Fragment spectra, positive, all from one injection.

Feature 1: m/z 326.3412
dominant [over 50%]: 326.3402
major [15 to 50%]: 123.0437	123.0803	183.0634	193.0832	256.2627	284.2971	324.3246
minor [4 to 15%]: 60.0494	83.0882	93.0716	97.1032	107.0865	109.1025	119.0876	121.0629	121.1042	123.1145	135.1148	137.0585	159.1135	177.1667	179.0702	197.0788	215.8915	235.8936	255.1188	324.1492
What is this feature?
Tentative composition C21H44NO+. Retention 9.4 min.

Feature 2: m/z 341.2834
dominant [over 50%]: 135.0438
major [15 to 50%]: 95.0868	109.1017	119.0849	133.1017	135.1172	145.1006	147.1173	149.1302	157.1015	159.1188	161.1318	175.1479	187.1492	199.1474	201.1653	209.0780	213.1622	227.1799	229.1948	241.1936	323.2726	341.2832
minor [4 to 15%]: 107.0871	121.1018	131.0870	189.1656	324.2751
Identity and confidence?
The ion is C24H37O+. Retention 7.0 min.

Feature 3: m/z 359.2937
dominant [over 50%]: 95.0866	107.0866	109.1017 [C8H13+]	121.1016 [C9H13+]	135.1169 [C10H15+]	149.1325 [C11H17+]
major [15 to 50%]: 81.0719	93.0709	119.0859 [C9H11+]	123.1171 [C9H15+]	133.1016 [C10H13+]	147.1166 [C11H15+]	151.1109 [C10H15O+]	161.1321 [C12H17+]	163.1476 [C12H19+]	177.1275 [C12H17O+]	177.1638 [C13H21+]	181.1223 [C11H17O2+]	189.1632 [C14H21+]	195.1370 [C12H19O2+]	249.1841 [C16H25O2+]	263.1998 [C17H27O2+ (loss of C7H12)]	359.2930 [precursor]
minor [4 to 15%]: 136.1200	159.1169 [C12H15+]	163.1116 [C11H15O+]	203.1785 [C15H23+]	323.2713
Annotation?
Tentatively Lithocholic acid, CC(CCC(=O)O)C1CCC2C3CCC4CC(O)CCC4(C)C3CCC12C (C24H40O3, [M+H-H2O]+). Class: Steroids and steroid derivatives. Retention 6.9 min.
Ranked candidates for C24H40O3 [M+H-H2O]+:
  0.60 Lithocholic acid, CC(CCC(=O)O)C1CCC2C3CCC4CC(O)CCC4(C)C3CCC12C
  0.04 CC(CCC(=O)O)C1CCC2C3CCC4CCCC(O)C4(C)C3CCC12C
  0.03 7alpha-Hydroxy-5beta-cholan-24-oic Acid, CC(CCC(=O)O)C1CCC2C3C(O)CC4CCCCC4(C)C3CCC12C
  0.33 something else

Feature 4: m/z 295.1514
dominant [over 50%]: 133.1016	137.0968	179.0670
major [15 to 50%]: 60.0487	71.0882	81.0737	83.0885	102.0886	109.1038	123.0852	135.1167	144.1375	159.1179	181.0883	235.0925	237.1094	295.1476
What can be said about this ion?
Low-mass fragments fit 137.0968 C9H13O+, 135.1167 C10H15+, 133.1016 C10H13+. Retention 8.8 min.

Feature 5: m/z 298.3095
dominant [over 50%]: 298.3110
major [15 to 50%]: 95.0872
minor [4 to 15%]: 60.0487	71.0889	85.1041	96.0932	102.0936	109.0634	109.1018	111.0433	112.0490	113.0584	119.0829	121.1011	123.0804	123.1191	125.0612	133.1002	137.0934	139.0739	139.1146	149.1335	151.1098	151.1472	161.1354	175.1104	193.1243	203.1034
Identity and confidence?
Tentative composition C19H40NO+. Retention 10.3 min.

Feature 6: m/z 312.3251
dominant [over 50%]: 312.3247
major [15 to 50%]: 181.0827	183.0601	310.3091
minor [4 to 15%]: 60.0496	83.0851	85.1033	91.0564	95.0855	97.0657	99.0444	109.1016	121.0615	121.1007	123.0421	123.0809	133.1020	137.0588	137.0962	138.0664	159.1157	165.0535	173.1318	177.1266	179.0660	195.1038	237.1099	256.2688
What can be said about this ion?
Tentative composition C20H42NO+. This scan alone may not settle the call. Retention 10.1 min.

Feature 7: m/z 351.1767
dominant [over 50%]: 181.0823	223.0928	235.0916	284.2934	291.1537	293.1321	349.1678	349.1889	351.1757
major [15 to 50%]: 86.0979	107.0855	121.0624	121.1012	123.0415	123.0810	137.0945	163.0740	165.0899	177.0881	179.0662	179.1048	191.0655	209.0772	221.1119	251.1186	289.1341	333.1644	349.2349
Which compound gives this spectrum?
Low-mass fragments fit 123.0810 C8H11O+, 121.1012 C9H13+, 107.0855 C8H11+. Retention 10.0 min.

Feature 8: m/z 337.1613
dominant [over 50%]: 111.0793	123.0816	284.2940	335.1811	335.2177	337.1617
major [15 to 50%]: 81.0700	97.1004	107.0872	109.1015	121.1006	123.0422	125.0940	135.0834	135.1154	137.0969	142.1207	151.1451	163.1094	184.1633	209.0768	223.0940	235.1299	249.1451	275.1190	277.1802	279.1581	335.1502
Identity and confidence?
Tentative composition C16H26NaO6+. This spectrum alone may not be enough to confirm it. Retention 9.7 min.

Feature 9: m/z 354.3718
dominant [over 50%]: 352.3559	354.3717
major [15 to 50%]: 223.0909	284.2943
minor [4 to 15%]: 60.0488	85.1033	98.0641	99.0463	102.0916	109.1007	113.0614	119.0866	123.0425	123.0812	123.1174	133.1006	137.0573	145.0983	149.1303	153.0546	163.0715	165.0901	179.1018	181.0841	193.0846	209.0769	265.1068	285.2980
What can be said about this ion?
The ion is C23H48NO+. This scan alone may not settle the call. Retention 10.1 min.

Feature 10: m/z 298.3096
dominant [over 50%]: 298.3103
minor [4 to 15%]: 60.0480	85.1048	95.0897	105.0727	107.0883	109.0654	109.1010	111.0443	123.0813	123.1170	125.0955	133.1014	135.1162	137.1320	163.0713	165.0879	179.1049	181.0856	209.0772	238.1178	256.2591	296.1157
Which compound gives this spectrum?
The ion is C19H40NO+. This scan alone may not settle the call. Retention 9.8 min.

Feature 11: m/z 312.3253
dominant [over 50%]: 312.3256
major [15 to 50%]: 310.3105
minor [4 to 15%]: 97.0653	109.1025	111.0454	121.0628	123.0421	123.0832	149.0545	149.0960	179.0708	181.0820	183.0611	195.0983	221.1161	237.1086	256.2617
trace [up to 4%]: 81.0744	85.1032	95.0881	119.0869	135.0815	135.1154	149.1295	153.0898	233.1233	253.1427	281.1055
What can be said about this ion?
Tentative composition C20H42NO+. This scan alone may not settle the call. Retention 9.5 min.

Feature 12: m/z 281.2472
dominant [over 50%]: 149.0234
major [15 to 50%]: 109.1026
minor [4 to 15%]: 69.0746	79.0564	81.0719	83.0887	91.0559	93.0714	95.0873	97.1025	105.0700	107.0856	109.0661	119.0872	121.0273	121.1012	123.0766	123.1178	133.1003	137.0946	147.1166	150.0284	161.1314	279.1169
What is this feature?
The ion is C18H33O2+. This scan alone may not settle the call. Some main peaks are unassigned, so the spectrum may be mixed. Retention 7.0 min.

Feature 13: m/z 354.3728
dominant [over 50%]: 354.3724 [precursor]
major [15 to 50%]: 284.2940 [C18H38NO+ (loss of C5H10)]
minor [4 to 15%]: 285.2988
trace [up to 4%]: 60.0496	102.0922 [C5H12NO+]	123.0415
Best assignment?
[M+H]+ of C23H47NO; probably amylamine-C18:0, CCCCCCCCCCCCCCCCCC(=O)NCCCCC or a near isomer. This scan alone may not settle the call. Retention 9.5 min.
Ranked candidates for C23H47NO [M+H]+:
  0.14 amylamine-C18:0, CCCCCCCCCCCCCCCCCC(=O)NCCCCC
  0.10 N-(3-methylbutyl)octadecanamide, CCCCCCCCCCCCCCCCCC(=O)NCCC(C)C
  0.76 something else

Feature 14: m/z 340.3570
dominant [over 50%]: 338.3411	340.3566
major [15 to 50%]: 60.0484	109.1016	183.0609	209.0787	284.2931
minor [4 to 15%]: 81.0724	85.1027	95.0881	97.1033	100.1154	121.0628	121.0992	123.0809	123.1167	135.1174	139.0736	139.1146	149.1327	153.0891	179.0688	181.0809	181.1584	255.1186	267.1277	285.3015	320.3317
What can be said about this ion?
Tentative composition C22H46NO+. This scan alone may not settle the call. Retention 9.5 min.

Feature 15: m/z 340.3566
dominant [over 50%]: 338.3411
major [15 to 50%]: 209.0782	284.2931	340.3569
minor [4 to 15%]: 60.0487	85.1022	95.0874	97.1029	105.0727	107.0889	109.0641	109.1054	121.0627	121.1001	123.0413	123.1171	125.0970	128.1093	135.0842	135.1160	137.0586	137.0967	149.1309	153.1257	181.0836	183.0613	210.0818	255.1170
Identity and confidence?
Tentative composition C22H46NO+. This scan alone may not settle the call. Retention 10.0 min.

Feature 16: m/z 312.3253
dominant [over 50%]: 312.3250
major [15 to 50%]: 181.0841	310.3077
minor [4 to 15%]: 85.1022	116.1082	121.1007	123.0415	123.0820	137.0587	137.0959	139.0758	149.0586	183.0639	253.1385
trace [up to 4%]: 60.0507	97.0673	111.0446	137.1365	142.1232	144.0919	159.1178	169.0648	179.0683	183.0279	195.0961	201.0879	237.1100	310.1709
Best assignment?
Tentative composition C20H42NO+. This scan alone may not settle the call. Retention 9.0 min.

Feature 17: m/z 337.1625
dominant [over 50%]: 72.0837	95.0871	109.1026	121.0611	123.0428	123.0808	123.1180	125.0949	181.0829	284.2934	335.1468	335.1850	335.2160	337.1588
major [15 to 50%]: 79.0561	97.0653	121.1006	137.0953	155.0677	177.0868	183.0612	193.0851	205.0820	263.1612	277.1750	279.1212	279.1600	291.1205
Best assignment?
Losses from the precursor: C2H6O to 291.1205. Low-mass fragments fit 123.0808 C8H11O+, 121.1006 C9H13+, 97.0653 C6H9O+. Retention 9.7 min.

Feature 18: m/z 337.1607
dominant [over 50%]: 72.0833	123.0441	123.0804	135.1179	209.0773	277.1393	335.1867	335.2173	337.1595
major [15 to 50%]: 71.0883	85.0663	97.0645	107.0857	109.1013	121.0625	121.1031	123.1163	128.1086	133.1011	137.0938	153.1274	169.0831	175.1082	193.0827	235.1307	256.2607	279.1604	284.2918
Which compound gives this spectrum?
Losses from the precursor: C2H4O2 to 277.1393, C6H10O5 to 175.1082. Low-mass fragments fit 153.1274 C10H17O+, 133.1011 C10H13+, 123.1163 C9H15+, 123.0804 C8H11O+, 123.0441 C7H7O2+, 109.1013 C8H13+, 107.0857 C8H11+. Retention 9.8 min.

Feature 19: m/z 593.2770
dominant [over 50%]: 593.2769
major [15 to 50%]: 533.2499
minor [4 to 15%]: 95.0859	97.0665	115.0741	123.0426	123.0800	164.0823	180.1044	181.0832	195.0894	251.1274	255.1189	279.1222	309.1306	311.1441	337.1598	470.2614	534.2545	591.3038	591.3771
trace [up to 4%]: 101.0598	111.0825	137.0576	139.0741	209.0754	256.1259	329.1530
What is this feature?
Low-mass fragments fit 101.0598 C5H9O2+, 95.0859 C7H11+. Retention 8.3 min.

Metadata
Organism or sample type: Homo sapiens
Acquired on: maXis
Study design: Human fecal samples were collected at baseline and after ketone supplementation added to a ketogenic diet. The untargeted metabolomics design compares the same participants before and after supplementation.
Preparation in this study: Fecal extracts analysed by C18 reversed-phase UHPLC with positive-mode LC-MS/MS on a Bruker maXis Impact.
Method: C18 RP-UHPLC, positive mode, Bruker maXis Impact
Treatment: ketone supplementation with ketogenic diet
Time: post supplementation
Material: feces
Project: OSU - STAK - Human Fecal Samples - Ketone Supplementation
